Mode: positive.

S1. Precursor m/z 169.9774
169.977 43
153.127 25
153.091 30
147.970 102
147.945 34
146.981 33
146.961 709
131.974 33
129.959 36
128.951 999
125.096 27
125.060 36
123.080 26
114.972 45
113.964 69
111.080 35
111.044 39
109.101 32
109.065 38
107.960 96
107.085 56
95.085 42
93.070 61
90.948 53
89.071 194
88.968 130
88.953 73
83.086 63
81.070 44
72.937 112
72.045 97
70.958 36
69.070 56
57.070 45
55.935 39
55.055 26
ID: Reads as metal adduct ion. Confidence 0.53. Elutes at 303 s.

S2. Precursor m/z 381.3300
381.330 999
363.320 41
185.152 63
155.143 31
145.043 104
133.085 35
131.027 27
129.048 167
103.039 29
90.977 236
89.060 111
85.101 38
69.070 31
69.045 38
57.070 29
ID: Mass differences fit H2O to 363.320. Small ions: 89.060 C4H9O2+, 85.101 C6H13+, 69.045 C3H5N2+. Elutes at 308 s.

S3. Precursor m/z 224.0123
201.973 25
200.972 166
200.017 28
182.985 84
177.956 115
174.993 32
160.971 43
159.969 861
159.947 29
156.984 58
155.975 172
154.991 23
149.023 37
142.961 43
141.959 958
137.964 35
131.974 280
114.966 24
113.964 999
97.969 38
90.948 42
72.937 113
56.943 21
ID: Reads as inorganic or metal-containing ion. Confidence 0.80. Elutes at 310 s.

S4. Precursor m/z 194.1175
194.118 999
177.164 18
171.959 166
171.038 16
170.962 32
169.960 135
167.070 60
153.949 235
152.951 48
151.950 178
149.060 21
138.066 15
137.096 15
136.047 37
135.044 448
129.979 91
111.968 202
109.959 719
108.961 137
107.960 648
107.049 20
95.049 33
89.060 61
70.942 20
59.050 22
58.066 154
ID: Mass differences fit C3H9N to 135.044. Assigned ions: 135.044 C8H7O2+, 58.066 C3H8N+. C11H16NO2+; most likely C11H15NO2 as [M+H]+. No structure assigned. Much of the strong signal is not assigned to this ion. Elutes at 305 s.

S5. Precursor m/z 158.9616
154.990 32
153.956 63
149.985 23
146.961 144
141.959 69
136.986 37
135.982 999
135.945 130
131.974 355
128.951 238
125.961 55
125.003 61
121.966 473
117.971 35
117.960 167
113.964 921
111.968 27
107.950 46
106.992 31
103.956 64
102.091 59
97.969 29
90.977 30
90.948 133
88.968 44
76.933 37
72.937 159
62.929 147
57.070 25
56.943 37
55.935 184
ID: Reads as inorganic or metal-containing ion. Confidence 0.80. Elutes at 304 s.

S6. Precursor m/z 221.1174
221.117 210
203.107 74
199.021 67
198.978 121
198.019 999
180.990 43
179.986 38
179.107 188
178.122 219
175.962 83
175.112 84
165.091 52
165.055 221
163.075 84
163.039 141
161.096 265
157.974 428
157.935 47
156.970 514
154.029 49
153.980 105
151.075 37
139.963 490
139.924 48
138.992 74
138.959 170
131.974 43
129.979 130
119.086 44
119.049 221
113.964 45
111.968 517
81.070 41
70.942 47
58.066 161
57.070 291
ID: Mass differences fit C2H2O to 179.107, C4H8 to 165.055, C2H4O2 to 161.096. Fragments: 179.107 C11H15O2+, 165.055 C9H9O3+, 163.039 C9H7O3+, 161.096 C11H13O+, 119.049 C8H7O+, 57.070 C4H9+. C13H17O3+; most likely C13H16O3 as [M+H]+. No structure assigned. Much of the strong signal is not assigned to this ion. Elutes at 315 s.

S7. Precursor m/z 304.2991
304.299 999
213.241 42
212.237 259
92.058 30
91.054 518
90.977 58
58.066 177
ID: Main product ions: 212.237 C14H30N+, 91.054 C7H7+, 58.066 C3H8N+. [M]+ of C21H38N; a weak lead is Benzododecinium, CCCCCCCCCCCC[N+](C)(C)Cc1ccccc1 or something close to it. Likely class: Benzene and substituted derivatives. Confidence 0.67. Elutes at 312 s.
Candidates for C21H38N [M]+, with the chance of each: Benzododecinium, CCCCCCCCCCCC[N+](C)(C)Cc1ccccc1 67%; something else 33%

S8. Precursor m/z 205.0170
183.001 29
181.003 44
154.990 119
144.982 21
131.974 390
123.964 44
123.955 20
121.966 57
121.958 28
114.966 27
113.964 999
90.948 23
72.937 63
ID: Reads as inorganic or metal-containing ion. Confidence 0.80. Elutes at 306 s.

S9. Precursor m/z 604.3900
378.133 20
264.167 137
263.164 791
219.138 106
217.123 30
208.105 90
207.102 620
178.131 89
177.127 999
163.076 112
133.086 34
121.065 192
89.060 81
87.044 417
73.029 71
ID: Assigned ions: 263.164 C16H23O3+, 177.127 C12H17O+. [M+NH4]+ of C34H50O8, probably Cc1cc(CCC(=O)OCCOCCOCCOC(=O)CCc2cc(C)c(O)c(C(C)(C)C)c2)cc(C(C)(C)C)c1O. Likely class: Benzene and substituted derivatives. Confidence 0.85. Elutes at 306 s.
Candidates for C34H50O8 [M+NH4]+, with the chance of each: Cc1cc(CCC(=O)OCCOCCOCCOC(=O)CCc2cc(C)c(O)c(C(C)(C)C)c2)cc(C(C)(C)C)c1O 85%; something else 15%

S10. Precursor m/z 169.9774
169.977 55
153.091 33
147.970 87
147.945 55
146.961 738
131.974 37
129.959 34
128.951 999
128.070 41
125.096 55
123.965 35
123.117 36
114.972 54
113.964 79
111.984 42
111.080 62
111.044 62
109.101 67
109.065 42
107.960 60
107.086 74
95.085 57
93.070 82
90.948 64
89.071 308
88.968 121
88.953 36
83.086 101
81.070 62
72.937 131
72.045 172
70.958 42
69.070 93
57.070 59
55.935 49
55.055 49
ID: Reads as inorganic or metal-containing ion. Confidence 0.80. Elutes at 314 s.

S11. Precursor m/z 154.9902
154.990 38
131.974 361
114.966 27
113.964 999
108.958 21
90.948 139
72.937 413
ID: Reads as inorganic or metal-containing ion. Confidence 0.80. Elutes at 307 s.

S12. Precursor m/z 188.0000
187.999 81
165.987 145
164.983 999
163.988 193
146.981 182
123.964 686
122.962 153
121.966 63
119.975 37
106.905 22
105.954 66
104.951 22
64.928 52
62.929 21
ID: Reads as inorganic or metal-containing ion. Confidence 0.80. Elutes at 304 s.

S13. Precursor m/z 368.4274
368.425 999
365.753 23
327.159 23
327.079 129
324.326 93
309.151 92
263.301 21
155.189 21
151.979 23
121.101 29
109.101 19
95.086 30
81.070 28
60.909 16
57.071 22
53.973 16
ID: Small ions: 95.086 C7H11+, 81.070 C6H9+, 57.071 C4H9+. Elutes at 310 s.

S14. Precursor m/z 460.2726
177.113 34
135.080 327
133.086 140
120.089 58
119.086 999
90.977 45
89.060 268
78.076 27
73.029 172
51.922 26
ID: Small ions: 119.086 C9H11+, 89.060 C4H9O2+, 73.029 C3H5O2+. Elutes at 315 s.

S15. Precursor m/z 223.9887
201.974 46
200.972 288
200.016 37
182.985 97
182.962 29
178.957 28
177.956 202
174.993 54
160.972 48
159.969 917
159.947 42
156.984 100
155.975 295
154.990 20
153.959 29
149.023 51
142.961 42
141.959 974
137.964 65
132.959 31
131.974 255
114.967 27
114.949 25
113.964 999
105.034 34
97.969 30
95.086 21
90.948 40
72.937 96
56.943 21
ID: Reads as inorganic or metal-containing ion. Confidence 0.80. Elutes at 316 s.

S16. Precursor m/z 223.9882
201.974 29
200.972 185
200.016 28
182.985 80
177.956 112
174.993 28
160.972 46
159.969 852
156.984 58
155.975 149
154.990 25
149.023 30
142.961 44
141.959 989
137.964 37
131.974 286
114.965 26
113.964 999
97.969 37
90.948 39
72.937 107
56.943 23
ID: Reads as inorganic or metal-containing ion. Confidence 0.80. Elutes at 306 s.

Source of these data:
Acquired on: Q Exactive
Sample metadata: run type: blank
Dataset: ONR RatStudy
Accession: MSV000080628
